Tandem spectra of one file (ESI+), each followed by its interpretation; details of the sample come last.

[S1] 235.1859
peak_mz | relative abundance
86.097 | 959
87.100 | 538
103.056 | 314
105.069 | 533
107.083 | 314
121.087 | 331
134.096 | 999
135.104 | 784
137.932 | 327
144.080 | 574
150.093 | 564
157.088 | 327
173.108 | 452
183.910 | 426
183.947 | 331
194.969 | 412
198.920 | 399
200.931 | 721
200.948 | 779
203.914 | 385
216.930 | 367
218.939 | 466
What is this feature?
Not annotated. Retention time: 2.9 min.

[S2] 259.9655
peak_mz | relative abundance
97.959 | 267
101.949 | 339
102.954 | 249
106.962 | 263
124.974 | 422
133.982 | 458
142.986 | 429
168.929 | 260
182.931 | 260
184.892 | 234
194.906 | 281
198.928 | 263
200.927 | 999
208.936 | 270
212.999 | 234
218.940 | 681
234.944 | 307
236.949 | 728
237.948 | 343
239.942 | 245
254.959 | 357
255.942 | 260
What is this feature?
Likely inorganic or metal-containing ion. Retention time: 3.1 min.

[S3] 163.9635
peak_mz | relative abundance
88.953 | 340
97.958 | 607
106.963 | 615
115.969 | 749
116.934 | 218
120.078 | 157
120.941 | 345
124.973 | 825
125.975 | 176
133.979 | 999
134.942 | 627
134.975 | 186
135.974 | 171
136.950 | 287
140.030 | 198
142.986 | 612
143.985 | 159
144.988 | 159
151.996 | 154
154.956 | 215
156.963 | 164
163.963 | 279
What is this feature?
Likely inorganic or metal-containing ion. Retention time: 2.7 min.

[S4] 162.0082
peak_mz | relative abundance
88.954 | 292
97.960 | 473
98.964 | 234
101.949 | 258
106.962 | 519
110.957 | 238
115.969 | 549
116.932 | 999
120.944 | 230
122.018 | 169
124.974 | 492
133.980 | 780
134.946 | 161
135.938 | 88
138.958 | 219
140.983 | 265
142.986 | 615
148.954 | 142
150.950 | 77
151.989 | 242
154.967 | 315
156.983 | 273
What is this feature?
Likely inorganic or metal-containing ion. Retention time: 2.7 min.

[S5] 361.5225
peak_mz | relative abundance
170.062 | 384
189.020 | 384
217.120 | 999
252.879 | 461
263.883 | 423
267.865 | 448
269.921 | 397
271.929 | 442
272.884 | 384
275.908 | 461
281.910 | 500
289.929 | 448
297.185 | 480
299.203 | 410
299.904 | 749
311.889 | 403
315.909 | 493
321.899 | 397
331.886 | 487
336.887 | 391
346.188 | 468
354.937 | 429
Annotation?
Likely inorganic or metal-containing ion. Retention time: 2.9 min.

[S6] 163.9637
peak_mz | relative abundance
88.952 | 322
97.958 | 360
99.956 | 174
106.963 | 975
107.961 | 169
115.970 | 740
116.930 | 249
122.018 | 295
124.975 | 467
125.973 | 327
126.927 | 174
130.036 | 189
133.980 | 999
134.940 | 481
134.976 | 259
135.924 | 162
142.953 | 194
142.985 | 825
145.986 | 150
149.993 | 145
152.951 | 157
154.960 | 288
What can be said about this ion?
Likely inorganic or metal-containing ion. Retention time: 2.7 min.

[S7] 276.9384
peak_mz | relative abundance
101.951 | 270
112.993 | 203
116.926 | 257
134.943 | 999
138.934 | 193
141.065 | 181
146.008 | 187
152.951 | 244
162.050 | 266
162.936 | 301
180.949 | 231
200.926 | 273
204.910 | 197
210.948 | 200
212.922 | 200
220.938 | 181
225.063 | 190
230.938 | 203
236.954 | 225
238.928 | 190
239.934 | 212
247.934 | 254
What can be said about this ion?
Likely inorganic or metal-containing ion. Retention time: 2.9 min.

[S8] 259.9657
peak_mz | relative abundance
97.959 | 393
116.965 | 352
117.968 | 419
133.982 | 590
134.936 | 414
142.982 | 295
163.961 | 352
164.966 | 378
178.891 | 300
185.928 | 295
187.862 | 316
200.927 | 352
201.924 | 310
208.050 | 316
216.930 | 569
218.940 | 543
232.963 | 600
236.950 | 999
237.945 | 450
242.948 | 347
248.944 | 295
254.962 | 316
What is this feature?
Likely inorganic or metal-containing ion. Retention time: 2.7 min.

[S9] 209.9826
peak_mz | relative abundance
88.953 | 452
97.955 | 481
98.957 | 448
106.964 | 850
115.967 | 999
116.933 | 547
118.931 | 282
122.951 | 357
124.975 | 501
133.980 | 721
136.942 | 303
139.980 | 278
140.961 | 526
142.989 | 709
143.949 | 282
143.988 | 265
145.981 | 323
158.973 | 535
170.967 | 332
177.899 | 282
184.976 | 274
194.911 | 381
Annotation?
Likely inorganic or metal-containing ion. Retention time: 2.9 min.

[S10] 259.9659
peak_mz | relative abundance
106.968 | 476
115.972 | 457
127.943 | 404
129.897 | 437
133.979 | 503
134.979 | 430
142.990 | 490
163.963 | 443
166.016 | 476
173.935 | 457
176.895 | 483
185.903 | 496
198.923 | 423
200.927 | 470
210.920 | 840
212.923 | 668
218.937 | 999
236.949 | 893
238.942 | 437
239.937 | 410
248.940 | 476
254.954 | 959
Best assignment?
Likely inorganic or metal-containing ion. Retention time: 3.0 min.

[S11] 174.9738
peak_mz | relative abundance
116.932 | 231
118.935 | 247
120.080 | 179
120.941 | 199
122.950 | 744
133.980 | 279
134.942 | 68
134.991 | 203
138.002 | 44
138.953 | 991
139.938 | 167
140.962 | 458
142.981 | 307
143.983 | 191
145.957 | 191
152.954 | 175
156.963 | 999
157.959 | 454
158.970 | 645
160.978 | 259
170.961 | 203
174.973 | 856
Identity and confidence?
Likely inorganic or metal-containing ion. Retention time: 2.7 min.

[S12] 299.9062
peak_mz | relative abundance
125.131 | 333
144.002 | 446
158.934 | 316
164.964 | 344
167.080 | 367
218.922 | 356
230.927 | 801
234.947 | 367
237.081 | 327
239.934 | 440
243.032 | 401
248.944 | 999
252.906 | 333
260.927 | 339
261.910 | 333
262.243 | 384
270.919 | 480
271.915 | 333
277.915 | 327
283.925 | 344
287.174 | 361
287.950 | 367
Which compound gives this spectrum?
Likely inorganic or metal-containing ion. Retention time: 2.7 min.

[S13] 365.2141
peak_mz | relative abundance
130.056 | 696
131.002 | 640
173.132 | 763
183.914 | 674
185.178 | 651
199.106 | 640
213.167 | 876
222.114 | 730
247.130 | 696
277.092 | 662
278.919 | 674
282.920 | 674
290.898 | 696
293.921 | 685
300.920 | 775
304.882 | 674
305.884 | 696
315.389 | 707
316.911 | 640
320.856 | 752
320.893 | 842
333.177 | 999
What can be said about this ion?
Ion formula probably C24H29O3+. This scan alone may not settle the call. Some main peaks are unassigned, so the spectrum may be mixed. Retention time: 2.6 min.

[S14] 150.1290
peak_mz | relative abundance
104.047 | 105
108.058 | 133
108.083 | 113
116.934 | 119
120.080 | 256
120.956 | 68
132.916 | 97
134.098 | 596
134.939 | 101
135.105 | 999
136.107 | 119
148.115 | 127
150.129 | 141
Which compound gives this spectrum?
Ion formula C10H16N+; adduct and structure open. This scan alone may not settle the call. Some main peaks are unassigned, so the spectrum may be mixed. Retention time: 2.7 min.

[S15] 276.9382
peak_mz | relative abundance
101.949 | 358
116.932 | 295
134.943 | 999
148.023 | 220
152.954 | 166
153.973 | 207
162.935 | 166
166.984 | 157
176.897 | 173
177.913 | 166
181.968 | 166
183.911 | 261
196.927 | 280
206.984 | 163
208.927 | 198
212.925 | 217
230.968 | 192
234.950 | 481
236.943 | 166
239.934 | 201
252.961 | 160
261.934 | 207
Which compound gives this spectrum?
Likely inorganic or metal-containing ion. Retention time: 3.1 min.

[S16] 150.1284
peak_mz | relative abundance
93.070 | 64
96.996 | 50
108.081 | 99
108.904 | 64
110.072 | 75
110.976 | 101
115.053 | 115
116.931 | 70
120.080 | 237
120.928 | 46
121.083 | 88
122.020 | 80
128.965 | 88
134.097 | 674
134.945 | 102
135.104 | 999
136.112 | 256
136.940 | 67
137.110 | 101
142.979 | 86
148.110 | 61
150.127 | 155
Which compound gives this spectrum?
Ion formula C10H16N+; adduct and structure open. This scan alone may not settle the call. Retention time: 2.8 min.

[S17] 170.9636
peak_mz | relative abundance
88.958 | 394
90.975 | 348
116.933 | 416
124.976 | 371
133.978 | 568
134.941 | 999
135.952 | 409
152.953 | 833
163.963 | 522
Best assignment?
Likely inorganic or metal-containing ion. Retention time: 2.9 min.

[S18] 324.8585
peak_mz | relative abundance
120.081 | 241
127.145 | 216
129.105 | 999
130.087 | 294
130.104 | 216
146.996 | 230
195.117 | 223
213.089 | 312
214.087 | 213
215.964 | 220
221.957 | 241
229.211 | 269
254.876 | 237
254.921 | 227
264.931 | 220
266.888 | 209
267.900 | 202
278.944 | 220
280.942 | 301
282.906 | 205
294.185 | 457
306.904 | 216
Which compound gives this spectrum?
No confident match or formula. Retention time: 2.9 min.

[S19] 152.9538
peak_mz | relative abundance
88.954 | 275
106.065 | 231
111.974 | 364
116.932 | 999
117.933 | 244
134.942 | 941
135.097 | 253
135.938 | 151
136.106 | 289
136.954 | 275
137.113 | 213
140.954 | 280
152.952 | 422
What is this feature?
Likely inorganic or metal-containing ion. Retention time: 2.7 min.

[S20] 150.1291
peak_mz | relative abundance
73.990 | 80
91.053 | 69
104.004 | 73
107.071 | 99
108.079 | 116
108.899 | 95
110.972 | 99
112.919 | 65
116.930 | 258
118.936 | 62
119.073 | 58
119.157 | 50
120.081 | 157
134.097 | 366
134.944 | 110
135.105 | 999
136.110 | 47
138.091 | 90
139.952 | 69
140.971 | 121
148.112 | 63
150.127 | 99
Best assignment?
Ion formula C10H16N+; adduct and structure open. This scan alone may not settle the call. Retention time: 2.7 min.
Assigned peaks: m/z 120.081 C8H10N+ loss of C2H6 | m/z 134.097 C9H12N+ loss of CH4 | m/z 135.105 C9H13N+• | m/z 150.127 C10H16N+ (precursor)

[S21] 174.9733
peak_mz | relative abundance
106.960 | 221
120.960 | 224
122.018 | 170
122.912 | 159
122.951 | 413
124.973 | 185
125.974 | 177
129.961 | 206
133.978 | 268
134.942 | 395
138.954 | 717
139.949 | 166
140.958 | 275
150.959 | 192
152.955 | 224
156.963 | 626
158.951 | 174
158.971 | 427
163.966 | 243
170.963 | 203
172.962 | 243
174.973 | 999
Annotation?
Likely inorganic or metal-containing ion. Retention time: 2.7 min.

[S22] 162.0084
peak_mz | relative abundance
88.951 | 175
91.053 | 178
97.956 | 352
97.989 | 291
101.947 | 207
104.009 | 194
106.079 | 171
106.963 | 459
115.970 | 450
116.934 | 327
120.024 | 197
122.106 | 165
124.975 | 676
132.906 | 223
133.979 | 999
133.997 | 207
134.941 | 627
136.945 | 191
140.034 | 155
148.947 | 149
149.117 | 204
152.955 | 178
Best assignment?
Likely inorganic or metal-containing ion. Retention time: 2.7 min.

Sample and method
Species: Homo sapiens
Mass spectrometer: maXis
Preparation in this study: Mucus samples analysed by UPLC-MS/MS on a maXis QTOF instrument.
Study design: Mucus samples from cystic fibrosis patients (paired lung and sinus), non-CF sinusitis patients and healthy controls were profiled by LC-MS/MS. The design allows comparing sample site (lung vs sinus) within patients.
Material: sinus mucus
Project: CF sinusitis samples
Tags: cystic fibrosis, sinusitis, sputum
